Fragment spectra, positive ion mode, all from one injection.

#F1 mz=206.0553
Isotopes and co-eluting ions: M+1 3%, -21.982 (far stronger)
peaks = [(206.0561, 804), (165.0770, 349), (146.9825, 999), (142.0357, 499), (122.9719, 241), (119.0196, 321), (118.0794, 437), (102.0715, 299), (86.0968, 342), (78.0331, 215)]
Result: Tentatively Phosphocholine, C[N+](C)(C)CCOP(=O)([O-])O (C5H14NO4P, [M+Na]+). Elutes at 915 s. CE 53.

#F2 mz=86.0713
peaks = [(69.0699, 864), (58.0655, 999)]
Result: Ion C3H8N3+, likely [M+H]+ of C3H7N3; structure open. The spectrum may be mixed. Elutes at 915 s. CE 53.

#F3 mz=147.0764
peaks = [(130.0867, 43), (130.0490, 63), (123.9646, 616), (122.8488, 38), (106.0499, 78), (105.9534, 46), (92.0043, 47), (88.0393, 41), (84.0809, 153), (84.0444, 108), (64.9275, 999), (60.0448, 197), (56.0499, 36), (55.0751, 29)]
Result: Ion formula C5H11N2O3+; adduct and structure open. Much of the strong signal is not assigned to this ion. The spectrum may be mixed. Elutes at 915 s. CE 53.

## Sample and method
Source: Mus musculus
MS platform: Thermo Q Exactive Orbitrap
Study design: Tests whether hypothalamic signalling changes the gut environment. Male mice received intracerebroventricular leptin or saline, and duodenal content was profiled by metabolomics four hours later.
Run details: time: 4 h after injection; treatment: vehicle (saline); material: duodenum intestinal content; treatment group: Vehicle; sample source: Intestinal content
Title: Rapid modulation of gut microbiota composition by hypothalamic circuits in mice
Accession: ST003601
